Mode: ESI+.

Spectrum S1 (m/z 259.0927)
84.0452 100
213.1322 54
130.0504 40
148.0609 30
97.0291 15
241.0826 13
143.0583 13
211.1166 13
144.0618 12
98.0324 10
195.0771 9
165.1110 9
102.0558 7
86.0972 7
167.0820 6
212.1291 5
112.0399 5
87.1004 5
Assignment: C10H15N2O6+; most likely C10H14N2O6 as [M+H]+. No structure assigned. Class: Carboxylic acids and derivatives. Retention time: 4.3 min.
Chance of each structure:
- O=C(O)CCC1N=C(O)C(CCC(=O)O)N=C1O as [M+H]+ 0.15
- PyroGlu-Glu, O=C(O)CCC(NC(=O)C1CCC(=O)N1)C(=O)O as [M+H]+ 0.08
- .gamma.-Glutamyl-L-glutamic Acid, NC(CCC(=O)NC(CCC(=O)O)C(=O)O)C(=O)O as [M+H-H2O]+ 0.07
- Glu-glu, NC(CCC(=O)O)C(=O)NC(CCC(=O)O)C(=O)O as [M+H-H2O]+ 0.04
- not listed 0.66
Peak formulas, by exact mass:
- 241.0826: C10H13N2O5+ (loss of H2O)
- 195.0771: C9H11N2O3+ (loss of CH2O2 + H2O)
- 167.0820: C8H11N2O2+ (loss of C2H4O4)
- 148.0609: C5H10NO4+
- 130.0504: C5H8NO3+
- 112.0399: C5H6NO2+
- 102.0558: C4H8NO2+
- 97.0291: C5H5O2+
- 86.0972: C5H12N+
- 84.0452: C4H6NO+

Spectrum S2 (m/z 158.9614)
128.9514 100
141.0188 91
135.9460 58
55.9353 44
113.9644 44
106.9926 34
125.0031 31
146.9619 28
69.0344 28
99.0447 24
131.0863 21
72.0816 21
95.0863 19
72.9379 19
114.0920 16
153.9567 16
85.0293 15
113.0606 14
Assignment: Likely inorganic or metal-containing ion. A better scan would help confirm this. Retention time: 4.3 min.

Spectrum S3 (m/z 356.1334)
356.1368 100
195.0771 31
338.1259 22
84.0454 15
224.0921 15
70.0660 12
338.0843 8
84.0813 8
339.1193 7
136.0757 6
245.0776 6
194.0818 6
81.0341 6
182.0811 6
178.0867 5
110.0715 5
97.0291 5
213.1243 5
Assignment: Losses from the precursor: C5H8O4 to 224.0921, C6H10O5 to 194.0818. Fragments with one fitting formula: 110.0715 C5H8N3+, 97.0291 C5H5O2+, 84.0813 C5H10N+, 81.0341 C5H5O+. Often a marker: 110.0715 (histidine immonium), 84.0813 (lysine or pipecolate immonium); isomers are possible. Retention time: 4.3 min.

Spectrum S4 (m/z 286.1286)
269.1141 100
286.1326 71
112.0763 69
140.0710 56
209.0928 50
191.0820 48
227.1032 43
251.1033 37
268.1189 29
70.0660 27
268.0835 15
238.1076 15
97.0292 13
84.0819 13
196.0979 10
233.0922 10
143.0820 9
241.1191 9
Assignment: Probably not a sample metabolite as such: calcium adduct ion, CaC7H24N3O6+. Retention time: 4.3 min.

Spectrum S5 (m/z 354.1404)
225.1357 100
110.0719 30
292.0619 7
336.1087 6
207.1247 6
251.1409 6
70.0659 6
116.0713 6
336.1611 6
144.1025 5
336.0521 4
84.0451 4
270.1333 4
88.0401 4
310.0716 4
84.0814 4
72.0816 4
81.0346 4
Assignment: Fragments with one fitting formula: 116.0713 C5H10NO2+, 110.0719 C5H8N3+, 70.0659 C4H8N+. Often a marker: 110.0719 (histidine immonium); isomers are possible. Ranked ion formulas (unconfirmed): C14H20N5O6+ (73% of fragment height). Retention time: 4.3 min.

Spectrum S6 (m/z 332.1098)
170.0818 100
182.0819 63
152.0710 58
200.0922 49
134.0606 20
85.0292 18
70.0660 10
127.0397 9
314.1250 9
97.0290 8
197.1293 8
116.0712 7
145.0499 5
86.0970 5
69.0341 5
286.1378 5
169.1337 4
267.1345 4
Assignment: Fragments with one fitting formula: 170.0818 C8H12NO3+, 152.0710 C8H10NO2+, 127.0397 C6H7O3+, 116.0712 C5H10NO2+, 97.0290 C5H5O2+, 86.0970 C5H12N+, 85.0292 C4H5O2+. Retention time: 4.3 min.

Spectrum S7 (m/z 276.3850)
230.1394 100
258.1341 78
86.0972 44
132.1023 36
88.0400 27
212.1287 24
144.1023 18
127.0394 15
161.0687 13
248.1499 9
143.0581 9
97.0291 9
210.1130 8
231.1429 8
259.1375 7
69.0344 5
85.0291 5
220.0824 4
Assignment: No confident match or formula. Retention time: 4.3 min.

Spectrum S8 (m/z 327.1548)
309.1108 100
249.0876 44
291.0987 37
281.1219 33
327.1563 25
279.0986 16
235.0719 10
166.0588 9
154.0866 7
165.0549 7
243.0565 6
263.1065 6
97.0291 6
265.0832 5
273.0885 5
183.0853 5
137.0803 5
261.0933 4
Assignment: Fragments with one fitting formula: 154.0866 C8H12NO2+, 97.0291 C5H5O2+. Retention time: 4.3 min.

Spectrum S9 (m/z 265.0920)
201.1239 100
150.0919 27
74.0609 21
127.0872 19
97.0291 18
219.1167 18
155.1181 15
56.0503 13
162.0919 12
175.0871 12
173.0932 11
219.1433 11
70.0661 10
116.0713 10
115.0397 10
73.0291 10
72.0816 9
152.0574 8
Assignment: Fragments with one fitting formula: 173.0932 C7H13N2O3+, 127.0872 C6H11N2O+, 116.0713 C5H10NO2+, 115.0397 C5H7O3+, 97.0291 C5H5O2+, 74.0609 C3H8NO+, 73.0291 C3H5O2+, 72.0816 C4H10N+. Retention time: 4.3 min.

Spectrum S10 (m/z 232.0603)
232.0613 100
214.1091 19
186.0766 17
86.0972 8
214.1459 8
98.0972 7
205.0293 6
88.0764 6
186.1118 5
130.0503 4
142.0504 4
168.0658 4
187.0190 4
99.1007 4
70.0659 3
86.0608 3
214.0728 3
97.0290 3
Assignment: Fragments with one fitting formula: 142.0504 C6H8NO3+, 130.0503 C5H8NO3+, 97.0290 C5H5O2+, 88.0764 C4H10NO+, 86.0608 C4H8NO+, 70.0659 C4H8N+. Often a marker: 70.0659 (proline immonium); isomers are possible. Retention time: 4.3 min.

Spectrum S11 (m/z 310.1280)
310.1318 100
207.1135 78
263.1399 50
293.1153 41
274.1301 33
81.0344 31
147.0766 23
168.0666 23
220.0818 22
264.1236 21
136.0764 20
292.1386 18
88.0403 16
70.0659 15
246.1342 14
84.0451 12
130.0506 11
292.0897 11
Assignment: Losses from the precursor: CH2O2 to 264.1236. Fragments with one fitting formula: 168.0666 C8H10NO3+, 147.0766 C5H11N2O3+, 136.0764 C8H10NO+, 130.0506 C5H8NO3+, 84.0451 C4H6NO+, 81.0344 C5H5O+, 70.0659 C4H8N+. Often a marker: 136.0764 (tyrosine immonium), 70.0659 (proline immonium); isomers are possible. Retention time: 4.3 min.

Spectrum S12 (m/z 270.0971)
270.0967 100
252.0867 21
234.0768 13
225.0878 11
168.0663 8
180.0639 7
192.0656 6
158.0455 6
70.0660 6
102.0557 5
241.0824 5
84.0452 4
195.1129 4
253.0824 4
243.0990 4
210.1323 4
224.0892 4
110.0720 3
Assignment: Losses from the precursor: H2O to 252.0867, 2 H2O to 234.0768. Fragments with one fitting formula: 168.0663 C8H10NO3+, 158.0455 C6H8NO4+, 110.0720 C5H8N3+, 102.0557 C4H8NO2+, 84.0452 C4H6NO+, 70.0660 C4H8N+. Often a marker: 110.0720 (histidine immonium), 84.0452 (glutamate or glutamine fragment), 70.0660 (proline immonium); isomers are possible. Retention time: 4.4 min.

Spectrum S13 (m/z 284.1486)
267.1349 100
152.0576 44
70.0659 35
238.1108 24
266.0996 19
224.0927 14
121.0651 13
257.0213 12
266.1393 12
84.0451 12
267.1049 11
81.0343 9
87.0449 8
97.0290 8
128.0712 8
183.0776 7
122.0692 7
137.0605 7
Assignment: Losses from the precursor: H2O to 266.1393. Fragments with one fitting formula: 137.0605 C8H9O2+, 128.0712 C6H10NO2+, 121.0651 C8H9O+, 97.0290 C5H5O2+, 87.0449 C4H7O2+, 84.0451 C4H6NO+, 81.0343 C5H5O+, 70.0659 C4H8N+. Often a marker: 70.0659 (proline immonium); isomers are possible. Retention time: 4.4 min.

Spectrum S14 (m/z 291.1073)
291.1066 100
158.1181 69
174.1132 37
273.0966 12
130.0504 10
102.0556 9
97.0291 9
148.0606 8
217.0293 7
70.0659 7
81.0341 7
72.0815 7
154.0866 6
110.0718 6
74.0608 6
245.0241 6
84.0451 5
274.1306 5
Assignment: Fragments with one fitting formula: 154.0866 C8H12NO2+, 130.0504 C5H8NO3+, 110.0718 C5H8N3+, 102.0556 C4H8NO2+, 97.0291 C5H5O2+, 84.0451 C4H6NO+, 81.0341 C5H5O+, 74.0608 C3H8NO+, 72.0815 C4H10N+, 70.0659 C4H8N+. Retention time: 4.4 min.

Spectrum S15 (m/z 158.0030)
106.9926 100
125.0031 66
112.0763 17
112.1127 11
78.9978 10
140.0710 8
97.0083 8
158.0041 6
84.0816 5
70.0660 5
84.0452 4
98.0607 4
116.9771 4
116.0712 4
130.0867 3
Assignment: No annotation. Retention time: 4.4 min.

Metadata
Source given for the study: cereal vinegar sediment (food)
Mass spectrometer: Q Exactive HF-X
Study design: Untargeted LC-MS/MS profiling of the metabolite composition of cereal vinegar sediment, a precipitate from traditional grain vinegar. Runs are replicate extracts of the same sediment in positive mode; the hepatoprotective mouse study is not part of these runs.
Run details: extract: 80% methanol; method: positive mode, HSS T3, Q Exactive HF-X; material: cereal vinegar sediment
Study: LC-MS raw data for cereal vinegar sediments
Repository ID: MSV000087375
